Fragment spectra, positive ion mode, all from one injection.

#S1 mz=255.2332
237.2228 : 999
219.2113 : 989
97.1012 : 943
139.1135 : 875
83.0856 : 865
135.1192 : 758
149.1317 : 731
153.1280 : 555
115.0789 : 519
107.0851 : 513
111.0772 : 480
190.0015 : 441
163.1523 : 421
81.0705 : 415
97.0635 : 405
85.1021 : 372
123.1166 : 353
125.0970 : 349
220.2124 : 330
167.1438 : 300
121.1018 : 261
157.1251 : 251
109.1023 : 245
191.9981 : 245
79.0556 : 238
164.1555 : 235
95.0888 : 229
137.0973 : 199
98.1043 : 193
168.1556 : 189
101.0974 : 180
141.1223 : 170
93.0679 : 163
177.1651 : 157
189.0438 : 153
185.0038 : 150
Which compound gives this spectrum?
Composition C16H31O2+; not identified further. Eluted at 6.6 min.

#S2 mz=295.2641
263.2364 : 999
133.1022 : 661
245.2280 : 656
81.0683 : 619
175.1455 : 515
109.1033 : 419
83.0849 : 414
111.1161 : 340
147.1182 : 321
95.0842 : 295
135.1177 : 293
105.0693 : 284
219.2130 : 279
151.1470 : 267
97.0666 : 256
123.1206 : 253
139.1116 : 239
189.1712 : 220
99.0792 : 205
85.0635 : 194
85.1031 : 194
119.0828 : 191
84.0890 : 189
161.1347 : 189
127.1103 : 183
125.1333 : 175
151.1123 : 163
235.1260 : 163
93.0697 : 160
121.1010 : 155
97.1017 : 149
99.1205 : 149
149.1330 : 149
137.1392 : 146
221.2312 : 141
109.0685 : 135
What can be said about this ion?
Composition C19H35O2+; not identified further. Eluted at 6.5 min.

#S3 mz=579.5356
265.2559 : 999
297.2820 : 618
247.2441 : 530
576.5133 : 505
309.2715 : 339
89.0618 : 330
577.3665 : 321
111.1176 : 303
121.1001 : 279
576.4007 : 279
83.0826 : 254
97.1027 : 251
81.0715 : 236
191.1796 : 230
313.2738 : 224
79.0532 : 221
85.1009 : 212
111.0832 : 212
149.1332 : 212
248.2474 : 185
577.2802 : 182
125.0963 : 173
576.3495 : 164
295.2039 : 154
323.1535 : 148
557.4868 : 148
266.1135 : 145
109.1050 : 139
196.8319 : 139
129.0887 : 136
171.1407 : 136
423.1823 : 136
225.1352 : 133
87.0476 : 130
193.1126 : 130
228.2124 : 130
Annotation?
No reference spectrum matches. Formula: undetermined. Low-mass fragments fit 149.1332 C11H17+, 125.0963 C8H13O+, 111.1176 C8H15+, 85.1009 C6H13+. Eluted at 6.7 min.

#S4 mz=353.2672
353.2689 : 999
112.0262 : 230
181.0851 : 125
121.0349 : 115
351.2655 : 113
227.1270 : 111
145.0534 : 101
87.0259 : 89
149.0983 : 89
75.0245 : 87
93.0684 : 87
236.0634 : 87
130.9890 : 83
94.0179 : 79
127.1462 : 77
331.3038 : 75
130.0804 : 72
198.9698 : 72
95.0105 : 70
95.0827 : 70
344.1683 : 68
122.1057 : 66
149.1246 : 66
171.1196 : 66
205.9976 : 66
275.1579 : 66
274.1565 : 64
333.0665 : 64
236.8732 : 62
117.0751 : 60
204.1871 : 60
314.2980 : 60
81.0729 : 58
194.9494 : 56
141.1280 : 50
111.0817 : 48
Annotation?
Composition C19H38NaO4+; not identified further. This ion alone may not settle the call. Eluted at 6.6 min.

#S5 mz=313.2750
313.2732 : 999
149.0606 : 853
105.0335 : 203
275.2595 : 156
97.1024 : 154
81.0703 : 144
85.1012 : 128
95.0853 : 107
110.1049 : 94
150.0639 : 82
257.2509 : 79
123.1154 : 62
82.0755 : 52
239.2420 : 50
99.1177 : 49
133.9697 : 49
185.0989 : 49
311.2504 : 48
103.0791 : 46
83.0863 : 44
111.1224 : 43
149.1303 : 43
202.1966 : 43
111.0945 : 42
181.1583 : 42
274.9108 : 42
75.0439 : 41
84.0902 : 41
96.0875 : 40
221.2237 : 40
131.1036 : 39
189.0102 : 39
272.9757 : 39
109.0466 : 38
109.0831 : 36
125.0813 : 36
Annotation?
Best ion formula, uncertain: C19H37O3+. Eluted at 6.6 min.

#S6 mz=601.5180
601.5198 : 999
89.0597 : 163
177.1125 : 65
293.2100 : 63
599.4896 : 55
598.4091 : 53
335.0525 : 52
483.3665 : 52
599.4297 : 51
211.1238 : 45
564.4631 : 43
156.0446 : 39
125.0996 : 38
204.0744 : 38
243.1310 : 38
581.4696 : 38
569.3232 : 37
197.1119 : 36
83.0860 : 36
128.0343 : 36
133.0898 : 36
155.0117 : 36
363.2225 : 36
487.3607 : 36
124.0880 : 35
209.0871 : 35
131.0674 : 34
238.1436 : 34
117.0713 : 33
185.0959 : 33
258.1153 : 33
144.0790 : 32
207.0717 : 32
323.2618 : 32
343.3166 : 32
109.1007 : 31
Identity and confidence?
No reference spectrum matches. Formula: undetermined. Low-mass fragments fit 128.0343 C5H6NO3+, 89.0597 C4H9O2+, 83.0860 C6H11+. Often a marker: 89.0597 (polyethylene glycol unit); isomers are possible. Eluted at 6.6 min.

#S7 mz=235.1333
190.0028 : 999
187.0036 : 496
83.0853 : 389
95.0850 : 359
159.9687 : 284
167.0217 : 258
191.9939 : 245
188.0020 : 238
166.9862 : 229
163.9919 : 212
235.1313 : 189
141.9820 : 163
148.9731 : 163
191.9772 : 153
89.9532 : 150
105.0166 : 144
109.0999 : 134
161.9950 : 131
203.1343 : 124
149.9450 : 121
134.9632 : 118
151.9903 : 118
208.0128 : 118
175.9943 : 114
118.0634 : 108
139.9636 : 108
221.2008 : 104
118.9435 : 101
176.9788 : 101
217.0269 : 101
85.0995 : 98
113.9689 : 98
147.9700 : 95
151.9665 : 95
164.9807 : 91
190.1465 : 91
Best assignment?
Best ion formula, uncertain: C14H19O3+. Some main peaks are unassigned, so the spectrum may be mixed. Eluted at 6.7 min.

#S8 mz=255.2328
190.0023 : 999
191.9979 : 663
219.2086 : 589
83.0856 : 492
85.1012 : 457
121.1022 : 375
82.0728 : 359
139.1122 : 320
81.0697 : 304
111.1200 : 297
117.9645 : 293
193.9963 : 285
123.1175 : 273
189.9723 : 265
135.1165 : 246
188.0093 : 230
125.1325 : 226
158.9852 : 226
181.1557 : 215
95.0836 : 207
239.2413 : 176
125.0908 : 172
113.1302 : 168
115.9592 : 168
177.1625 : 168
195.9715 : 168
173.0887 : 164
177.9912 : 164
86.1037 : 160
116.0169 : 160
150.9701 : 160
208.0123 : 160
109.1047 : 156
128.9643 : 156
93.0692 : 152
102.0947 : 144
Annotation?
Best ion formula, uncertain: C16H31O2+. Some main peaks are unassigned, so the spectrum may be mixed. Eluted at 6.6 min.

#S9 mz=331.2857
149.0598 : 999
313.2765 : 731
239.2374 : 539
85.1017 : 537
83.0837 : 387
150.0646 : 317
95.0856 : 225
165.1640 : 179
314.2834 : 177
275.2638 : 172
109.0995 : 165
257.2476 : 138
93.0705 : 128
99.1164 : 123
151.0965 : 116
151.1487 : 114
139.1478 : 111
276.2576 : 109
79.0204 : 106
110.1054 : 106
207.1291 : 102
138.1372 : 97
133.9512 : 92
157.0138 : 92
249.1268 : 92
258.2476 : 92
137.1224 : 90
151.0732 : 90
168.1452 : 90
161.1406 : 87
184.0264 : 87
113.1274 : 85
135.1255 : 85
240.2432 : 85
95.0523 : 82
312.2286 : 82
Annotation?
Composition C19H39O4+; not identified further. Eluted at 6.5 min.

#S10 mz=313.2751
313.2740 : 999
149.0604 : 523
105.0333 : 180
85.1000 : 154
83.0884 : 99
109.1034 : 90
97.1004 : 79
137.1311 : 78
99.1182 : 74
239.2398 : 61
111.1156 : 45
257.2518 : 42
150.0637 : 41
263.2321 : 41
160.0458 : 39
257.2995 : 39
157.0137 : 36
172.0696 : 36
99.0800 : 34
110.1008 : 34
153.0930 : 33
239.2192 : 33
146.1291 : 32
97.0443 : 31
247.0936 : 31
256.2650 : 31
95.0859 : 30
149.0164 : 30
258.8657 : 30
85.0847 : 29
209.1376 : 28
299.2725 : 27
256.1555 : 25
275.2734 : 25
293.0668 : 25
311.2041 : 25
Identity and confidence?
Best ion formula, uncertain: C19H37O3+. Eluted at 6.6 min.

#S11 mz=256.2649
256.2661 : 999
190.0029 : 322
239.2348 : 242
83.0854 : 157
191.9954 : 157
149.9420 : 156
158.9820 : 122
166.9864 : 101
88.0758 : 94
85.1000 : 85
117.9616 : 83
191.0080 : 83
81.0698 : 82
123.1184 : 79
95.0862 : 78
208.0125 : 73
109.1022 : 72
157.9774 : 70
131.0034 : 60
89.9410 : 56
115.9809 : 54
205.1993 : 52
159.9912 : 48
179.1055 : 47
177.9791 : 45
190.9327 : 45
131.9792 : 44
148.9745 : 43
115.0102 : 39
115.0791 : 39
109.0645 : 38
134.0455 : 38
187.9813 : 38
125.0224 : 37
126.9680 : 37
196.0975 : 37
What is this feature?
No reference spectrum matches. Formula: undetermined. Low-mass fragments fit 88.0758 C4H10NO+, 83.0854 C6H11+. Eluted at 6.6 min.

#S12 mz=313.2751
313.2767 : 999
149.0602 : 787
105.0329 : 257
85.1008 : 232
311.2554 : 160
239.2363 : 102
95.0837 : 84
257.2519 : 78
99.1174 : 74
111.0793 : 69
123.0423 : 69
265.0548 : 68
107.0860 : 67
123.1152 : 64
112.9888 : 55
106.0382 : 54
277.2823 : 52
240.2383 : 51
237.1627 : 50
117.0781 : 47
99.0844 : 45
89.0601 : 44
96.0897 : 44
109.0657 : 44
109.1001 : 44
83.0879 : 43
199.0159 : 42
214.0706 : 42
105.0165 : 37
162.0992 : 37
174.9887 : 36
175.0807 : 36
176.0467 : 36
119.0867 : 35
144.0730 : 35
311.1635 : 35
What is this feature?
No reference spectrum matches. Formula: undetermined. Low-mass fragments fit 107.0860 C8H11+, 99.1174 C7H15+, 89.0601 C4H9O2+, 85.1008 C6H13+. Eluted at 6.6 min.

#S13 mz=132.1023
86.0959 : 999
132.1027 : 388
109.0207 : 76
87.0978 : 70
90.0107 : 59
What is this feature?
[M+H]+ of C6H13NO2; a weak lead is Leucine, CC(C)CC(N)C(=O)O or something close to it. Class: Carboxylic acids and derivatives. Eluted at 6.6 min.
Fragment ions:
- 132.1027 C6H14NO2+ (precursor)
- 86.0959 C5H12N+ (CH2O2 lost)
Structure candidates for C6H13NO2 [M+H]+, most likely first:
- Leucine, CC(C)CC(N)C(=O)O: 0.65
- Isoleucine, CCC(C)C(N)C(=O)O: 0.05
- not listed: 0.30

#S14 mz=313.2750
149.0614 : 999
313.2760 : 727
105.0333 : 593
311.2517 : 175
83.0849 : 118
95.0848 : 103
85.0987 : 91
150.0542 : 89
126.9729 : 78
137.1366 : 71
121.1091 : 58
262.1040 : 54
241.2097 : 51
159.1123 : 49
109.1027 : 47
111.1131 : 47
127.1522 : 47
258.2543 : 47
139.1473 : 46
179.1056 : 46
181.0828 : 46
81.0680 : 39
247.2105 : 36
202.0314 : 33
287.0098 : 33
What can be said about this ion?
Best ion formula, uncertain: C19H37O3+. This scan alone may not settle the call. Eluted at 6.6 min.

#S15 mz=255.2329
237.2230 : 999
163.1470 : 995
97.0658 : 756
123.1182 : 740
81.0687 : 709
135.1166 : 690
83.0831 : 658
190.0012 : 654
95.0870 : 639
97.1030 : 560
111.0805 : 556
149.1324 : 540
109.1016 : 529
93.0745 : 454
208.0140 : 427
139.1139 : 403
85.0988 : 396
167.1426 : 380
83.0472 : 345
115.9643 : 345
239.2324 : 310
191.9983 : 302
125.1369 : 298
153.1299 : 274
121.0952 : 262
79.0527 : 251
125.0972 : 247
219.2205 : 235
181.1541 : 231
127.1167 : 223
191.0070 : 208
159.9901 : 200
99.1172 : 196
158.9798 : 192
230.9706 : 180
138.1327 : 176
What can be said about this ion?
Composition C16H31O2+; not identified further. Some main peaks are unassigned, so the spectrum may be mixed. Eluted at 6.6 min.

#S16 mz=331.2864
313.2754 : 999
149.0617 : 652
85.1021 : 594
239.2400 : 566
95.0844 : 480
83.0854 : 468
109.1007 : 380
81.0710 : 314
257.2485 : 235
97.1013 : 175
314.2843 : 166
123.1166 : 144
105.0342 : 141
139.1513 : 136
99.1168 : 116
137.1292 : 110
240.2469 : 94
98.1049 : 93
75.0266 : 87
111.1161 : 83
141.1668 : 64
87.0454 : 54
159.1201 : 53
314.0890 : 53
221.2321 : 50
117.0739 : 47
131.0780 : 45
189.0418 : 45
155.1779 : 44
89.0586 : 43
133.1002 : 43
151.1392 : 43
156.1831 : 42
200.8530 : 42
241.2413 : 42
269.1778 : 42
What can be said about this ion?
Composition C19H39O4+; not identified further. This scan alone may not settle the call. Eluted at 6.6 min.
Fragment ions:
- 313.2754 C19H37O3+ (H2O lost)
- 257.2485 C16H33O2+ (C3H6O2 lost)
- 123.1166 C9H15+
- 111.1161 C8H15+
- 109.1007 C8H13+
- 99.1168 C7H15+
- 97.1013 C7H13+
- 85.1021 C6H13+
- 83.0854 C6H11+
- 81.0710 C6H9+

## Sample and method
Organism or sample type: Homo sapiens
MS platform: maXis
This injection: material: stool; clinical group: rotavirus vaccine responder; cesarean delivery: No; treatment: antibiotic use: <1 month; extract: 90% ethanol
Dataset: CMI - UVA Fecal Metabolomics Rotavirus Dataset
